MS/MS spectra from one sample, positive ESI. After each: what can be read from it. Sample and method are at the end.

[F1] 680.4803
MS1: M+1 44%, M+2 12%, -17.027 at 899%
57.0707/1
383.1407/1
439.2036/18 <C26H32O4P+>
495.2664/100 <C30H40O4P+>
551.3290/36 <C34H48O4P+>
607.3922/6 <C38H56O4P+ (loss of C4H11N)>
Annotation?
[M+NH4]+ of C42H63O4P; a weak lead is Tris(2,4-di-tert-butylphenyl)phosphate, CC(C)(C)c1ccc(OP(=O)(Oc2ccc(C(C)(C)C)cc2C(C)(C)C)Oc2ccc(C(C)(C)C)cc2C(C)(C)C)c(C(C)(C)C)c1 or something close to it. Confidence 0.61. tR 22.0 min. Energy setting: 30.
Ranked candidates for C42H63O4P [M+NH4]+: Tris(2,4-di-tert-butylphenyl)phosphate, CC(C)(C)c1ccc(OP(=O)(Oc2ccc(C(C)(C)C)cc2C(C)(C)C)Oc2ccc(C(C)(C)C)cc2C(C)(C)C)c(C(C)(C)C)c1: 0.31; tris(3,5-ditert-butylphenyl) phosphate, CC(C)(C)c1cc(OP(=O)(Oc2cc(C(C)(C)C)cc(C(C)(C)C)c2)Oc2cc(C(C)(C)C)cc(C(C)(C)C)c2)cc(C(C)(C)C)c1: 0.03; other: 0.66

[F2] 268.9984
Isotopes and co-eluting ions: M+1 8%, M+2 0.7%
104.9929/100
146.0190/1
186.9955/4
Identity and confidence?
Likely salt cluster ion: C6H9O6Na4+. A better scan would help confirm this. Confidence 0.95. tR 22.0 min. Energy setting: 30.

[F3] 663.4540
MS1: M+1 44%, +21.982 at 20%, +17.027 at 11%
57.0707/3
383.1408/9 <C22H24O4P+>
439.2036/46 <C26H32O4P+>
495.2663/100 <C30H40O4P+>
551.3289/13 <C34H48O4P+>
What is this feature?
Likely Tris(2,4-di-tert-butylphenyl)phosphate, CC(C)(C)c1ccc(OP(=O)(Oc2ccc(C(C)(C)C)cc2C(C)(C)C)Oc2ccc(C(C)(C)C)cc2C(C)(C)C)c(C(C)(C)C)c1 or a close isomer (C42H63O4P, [M+H]+). Likely class: Organic phosphoric acids and derivatives. Confidence 0.83. tR 22.0 min. Energy setting: 30.
Ranked candidates for C42H63O4P [M+H]+: Tris(2,4-di-tert-butylphenyl)phosphate, CC(C)(C)c1ccc(OP(=O)(Oc2ccc(C(C)(C)C)cc2C(C)(C)C)Oc2ccc(C(C)(C)C)cc2C(C)(C)C)c(C(C)(C)C)c1: 0.43; tris(3,5-ditert-butylphenyl) phosphate, CC(C)(C)c1cc(OP(=O)(Oc2cc(C(C)(C)C)cc(C(C)(C)C)c2)Oc2cc(C(C)(C)C)cc(C(C)(C)C)c2)cc(C(C)(C)C)c1: 0.03; other: 0.54

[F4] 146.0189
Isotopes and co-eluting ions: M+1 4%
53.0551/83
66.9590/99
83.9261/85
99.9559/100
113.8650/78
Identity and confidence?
Reads as inorganic or metal-containing ion. Confidence 0.65. tR 22.1 min. Energy setting: 30.

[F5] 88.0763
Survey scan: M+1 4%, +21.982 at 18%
53.0393/6 <C4H5+ (loss of H2O + NH3)>
55.0550/3
58.0659/3 <C3H8N+ (loss of CH2O)>
59.0498/3 <C3H7O+ (loss of CH3N)>
60.0452/3 <C2H6NO+ (loss of C2H4)>
60.0813/2
70.0658/57 <C4H8N+ (loss of H2O)>
71.0498/7 <C4H7O+ (loss of NH3)>
71.0611/2
71.0861/2
73.8948/2
88.0763/100 <C4H10NO+ (precursor)>
Which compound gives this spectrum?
Likely formula C4H9NO ([M+H]+, ion C4H10NO+). Confidence 0.80. tR 22.3 min. Energy setting: 30.
Ranked candidates for C4H9NO [M+H]+: 2-methylazetidin-2-ol, CC1(O)CCN1: 0.04; 3-aminobut-3-en-2-ol, C=C(N)C(C)O: 0.04; 1-imino-2-methylpropan-2-ol, CC(C)(O)C=N: 0.03; other: 0.89

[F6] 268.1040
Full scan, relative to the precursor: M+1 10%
136.0619/100 <C5H6N5+>
194.0096/1
268.1042/2 <C10H14N5O4+ (precursor)>
Best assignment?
[M+H]+ of C10H13N5O4; best candidate, uncertain: Adenosine, Nc1ncnc2c1ncn2C1OC(CO)C(O)C1O. Confidence 0.64. tR 22.3 min. Energy setting: 30.
Ranked candidates for C10H13N5O4 [M+H]+: Adenosine, Nc1ncnc2c1ncn2C1OC(CO)C(O)C1O: 0.64; other: 0.36

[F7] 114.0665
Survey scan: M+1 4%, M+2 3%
72.0451/2 <C3H6NO+ (loss of CH2N2)>
72.0814/1
86.0719/15 <C3H8N3+ (loss of CO)>
100.9026/1
104.0823/1
114.0666/100 <C4H8N3O+ (precursor)>
Which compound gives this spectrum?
Likely Creatinine, CN1CC(=O)NC1=N or a close isomer (C4H7N3O, [M+H]+). Confidence 0.71. tR 22.4 min. Energy setting: 30.
Ranked candidates: Creatinine, CN1CC(=O)NC1=N as [M+H]+: 0.36; Creatine, CN(CC(=O)O)C(=N)N as [M+H-H2O]+: 0.05; other: 0.59

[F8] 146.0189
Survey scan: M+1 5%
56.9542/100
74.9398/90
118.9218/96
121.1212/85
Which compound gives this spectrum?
Reads as inorganic or metal-containing ion. Confidence 0.65. tR 22.5 min. Energy setting: 30.

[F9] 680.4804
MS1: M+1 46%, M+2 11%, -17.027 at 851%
57.0706/1
383.1410/2
439.2033/19 <C26H32O4P+>
495.2661/100 <C30H40O4P+>
512.2614/1
551.3288/38 <C34H48O4P+>
607.3914/5 <C38H56O4P+ (loss of C4H11N)>
Identity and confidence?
[M+NH4]+ of C42H63O4P; a weak lead is Tris(2,4-di-tert-butylphenyl)phosphate, CC(C)(C)c1ccc(OP(=O)(Oc2ccc(C(C)(C)C)cc2C(C)(C)C)Oc2ccc(C(C)(C)C)cc2C(C)(C)C)c(C(C)(C)C)c1 or something close to it. Confidence 0.61. tR 22.6 min. Energy setting: 30.
Ranked candidates for C42H63O4P [M+NH4]+: Tris(2,4-di-tert-butylphenyl)phosphate, CC(C)(C)c1ccc(OP(=O)(Oc2ccc(C(C)(C)C)cc2C(C)(C)C)Oc2ccc(C(C)(C)C)cc2C(C)(C)C)c(C(C)(C)C)c1: 0.31; tris(3,5-ditert-butylphenyl) phosphate, CC(C)(C)c1cc(OP(=O)(Oc2cc(C(C)(C)C)cc(C(C)(C)C)c2)Oc2cc(C(C)(C)C)cc(C(C)(C)C)c2)cc(C(C)(C)C)c1: 0.03; other: 0.66

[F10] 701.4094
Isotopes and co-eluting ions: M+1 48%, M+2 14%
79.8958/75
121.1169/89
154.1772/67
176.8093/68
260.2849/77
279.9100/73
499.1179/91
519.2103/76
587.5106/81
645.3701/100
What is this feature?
The ion is C42H63KO4P+. This ion alone may not settle the call. Much of the strong signal is not assigned to this ion. tR 22.6 min. Energy setting: 30.

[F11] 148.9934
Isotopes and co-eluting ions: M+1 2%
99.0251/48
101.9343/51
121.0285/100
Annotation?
Reads as inorganic or metal-containing ion. A better scan would help confirm this. Confidence 0.77. tR 22.6 min. Energy setting: 30.

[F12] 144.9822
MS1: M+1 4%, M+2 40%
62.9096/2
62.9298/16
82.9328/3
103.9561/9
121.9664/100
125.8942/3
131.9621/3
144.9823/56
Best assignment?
Reads as inorganic or metal-containing ion. Confidence 0.80. tR 22.8 min. Energy setting: 30.

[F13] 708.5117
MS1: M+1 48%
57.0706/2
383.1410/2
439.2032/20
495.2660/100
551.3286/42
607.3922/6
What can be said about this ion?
Candidate ion formulas, none certain: C44H71NO4P+ (score 0.33, explains 95%). tR 23.0 min. Energy setting: 30.

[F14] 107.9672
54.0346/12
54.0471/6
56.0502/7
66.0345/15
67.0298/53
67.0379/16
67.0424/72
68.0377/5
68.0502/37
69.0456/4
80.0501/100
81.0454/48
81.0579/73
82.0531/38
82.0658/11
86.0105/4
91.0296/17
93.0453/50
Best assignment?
No annotation. The spectrum may be mixed. tR 23.0 min. Energy setting: 30.

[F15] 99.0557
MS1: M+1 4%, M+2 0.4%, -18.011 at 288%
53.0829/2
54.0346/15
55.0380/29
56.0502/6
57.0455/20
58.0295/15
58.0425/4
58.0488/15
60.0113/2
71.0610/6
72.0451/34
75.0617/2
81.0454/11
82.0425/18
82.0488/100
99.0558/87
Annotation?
Precursor loses H2O to 81.0454, HCN to 72.0451, C2H2O to 57.0455, CH3NO to 54.0346. Small ions: 81.0454 C4H5N2+, 72.0451 C3H6NO+, 71.0610 C3H7N2+, 56.0502 C3H6N+. tR 23.0 min. Energy setting: 30.

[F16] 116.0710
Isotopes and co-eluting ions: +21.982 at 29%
70.0658/100 <C4H8N+ (loss of CH2O2)>
98.0246/14
110.9382/12
116.0710/32 <C5H10NO2+ (precursor)>
Annotation?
Likely formula C5H9NO2 ([M+H]+, ion C5H10NO2+). Confidence 0.72. tR 23.0 min. Energy setting: 30.
Ranked candidates for C5H9NO2 [M+H]+: Proline, O=C(O)C1CCCN1: 0.32; Allylglycine, C=CCC(N)C(=O)O: 0.03; other: 0.65

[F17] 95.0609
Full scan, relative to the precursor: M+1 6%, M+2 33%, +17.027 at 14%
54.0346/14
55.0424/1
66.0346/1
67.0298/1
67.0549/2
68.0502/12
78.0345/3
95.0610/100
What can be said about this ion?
Precursor loses NH3 to 78.0345, HCN to 68.0502. Small ions: 78.0345 C5H4N+, 68.0502 C4H6N+, 67.0549 C5H7+, 67.0298 C3H3N2+, 66.0346 C4H4N+. tR 23.1 min. Energy setting: 30.

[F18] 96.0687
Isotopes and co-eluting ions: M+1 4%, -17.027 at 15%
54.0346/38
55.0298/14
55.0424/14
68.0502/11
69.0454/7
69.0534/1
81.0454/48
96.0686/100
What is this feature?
Small ions: 81.0454 C4H5N2+, 69.0454 C3H5N2+, 68.0502 C4H6N+. tR 23.1 min. Energy setting: 30.

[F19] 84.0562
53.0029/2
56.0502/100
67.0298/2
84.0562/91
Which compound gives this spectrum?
Likely formula C3H5N3 ([M+H]+, ion C3H6N3+). The spectrum may be mixed. tR 23.1 min. Energy setting: 30.

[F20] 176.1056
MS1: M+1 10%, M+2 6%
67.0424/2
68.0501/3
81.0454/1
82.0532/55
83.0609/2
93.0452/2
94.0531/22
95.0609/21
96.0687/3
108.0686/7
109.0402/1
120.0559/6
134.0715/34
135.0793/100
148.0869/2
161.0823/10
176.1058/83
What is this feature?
Small ions: 161.0823 C8H9N4+, 134.0715 C7H8N3+, 120.0559 C6H6N3+. tR 23.1 min. Energy setting: 30.

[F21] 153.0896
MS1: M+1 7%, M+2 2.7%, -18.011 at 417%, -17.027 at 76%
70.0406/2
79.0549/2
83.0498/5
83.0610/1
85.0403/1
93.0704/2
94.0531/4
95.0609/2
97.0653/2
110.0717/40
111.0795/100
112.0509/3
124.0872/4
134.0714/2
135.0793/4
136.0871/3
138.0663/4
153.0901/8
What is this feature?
Precursor loses C2H2O to 111.0795. Small ions: 110.0717 C5H8N3+, 83.0498 C5H7O+. Often a marker: 110.0717 (histidine immonium); isomers are possible. tR 23.1 min. Energy setting: 30.

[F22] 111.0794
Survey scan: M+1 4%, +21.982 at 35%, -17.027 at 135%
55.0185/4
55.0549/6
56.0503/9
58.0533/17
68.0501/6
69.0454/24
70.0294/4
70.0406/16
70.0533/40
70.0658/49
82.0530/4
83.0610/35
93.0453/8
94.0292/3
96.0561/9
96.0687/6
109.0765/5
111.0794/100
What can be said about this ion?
Small ions: 96.0561 C4H6N3+, 83.0610 C4H7N2+, 70.0658 C4H8N+, 70.0406 C2H4N3+, 69.0454 C3H5N2+, 68.0501 C4H6N+, 55.0549 C4H7+, 55.0185 C3H3O+. Often a marker: 70.0658 (proline immonium); isomers are possible. tR 23.1 min. Energy setting: 30.

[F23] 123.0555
52.9755/1
54.0346/1
55.0297/1
56.0818/1
67.8859/1
68.0502/1
70.9728/1
78.0345/4 <C5H4N+ (loss of CH3NO)>
80.0501/34 <C5H6N+ (loss of HNCO)>
81.0454/3 <C4H5N2+ (loss of C2H2O)>
82.0532/19
86.9758/1
95.0609/2 <C5H7N2+ (loss of CO)>
96.0449/9 <C5H6NO+ (loss of HCN)>
96.0688/1
106.0291/5 <C6H4NO+ (loss of NH3)>
123.0556/100 <C6H7N2O+ (precursor)>
What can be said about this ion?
[M+H]+ of C6H6N2O, probably Nicotinamide, NC(=O)c1cccnc1. Confidence 0.87. The spectrum may be mixed. tR 23.1 min. Energy setting: 30.
Ranked candidates for C6H6N2O [M+H]+: Nicotinamide, NC(=O)c1cccnc1: 0.87; other: 0.13

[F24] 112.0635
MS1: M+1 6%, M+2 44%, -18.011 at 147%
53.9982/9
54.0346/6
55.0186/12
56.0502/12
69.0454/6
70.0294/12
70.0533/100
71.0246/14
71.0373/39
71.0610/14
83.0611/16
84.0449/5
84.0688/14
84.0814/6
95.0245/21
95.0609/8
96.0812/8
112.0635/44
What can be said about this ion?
Precursor loses CO to 84.0688, C2H2O to 70.0533. Small ions: 95.0609 C5H7N2+, 84.0449 C4H6NO+, 83.0611 C4H7N2+, 71.0610 C3H7N2+, 71.0246 C2H3N2O+, 70.0294 C3H4NO+, 69.0454 C3H5N2+, 56.0502 C3H6N+. tR 23.1 min. Energy setting: 30.

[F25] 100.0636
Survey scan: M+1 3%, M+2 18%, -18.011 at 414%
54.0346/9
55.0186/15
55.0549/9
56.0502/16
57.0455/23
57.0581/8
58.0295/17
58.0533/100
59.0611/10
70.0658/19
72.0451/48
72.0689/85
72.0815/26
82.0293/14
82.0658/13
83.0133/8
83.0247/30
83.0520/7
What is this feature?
Precursor loses CO to 72.0689, C2H2O to 58.0533. Small ions: 72.0451 C3H6NO+, 70.0658 C4H8N+, 59.0611 C2H7N2+, 56.0502 C3H6N+, 55.0549 C4H7+. Often a marker: 70.0658 (proline immonium); isomers are possible. tR 23.1 min. Energy setting: 30.

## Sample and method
Source: Mus musculus
Mass spectrometer: Thermo Q Exactive HF-X Orbitrap
Material: Liver
Method: HILIC positive mode
Genotype: wild type
Treatment: fed (control)
Extract: acetonitrile/methanol/water 4/4/2
Run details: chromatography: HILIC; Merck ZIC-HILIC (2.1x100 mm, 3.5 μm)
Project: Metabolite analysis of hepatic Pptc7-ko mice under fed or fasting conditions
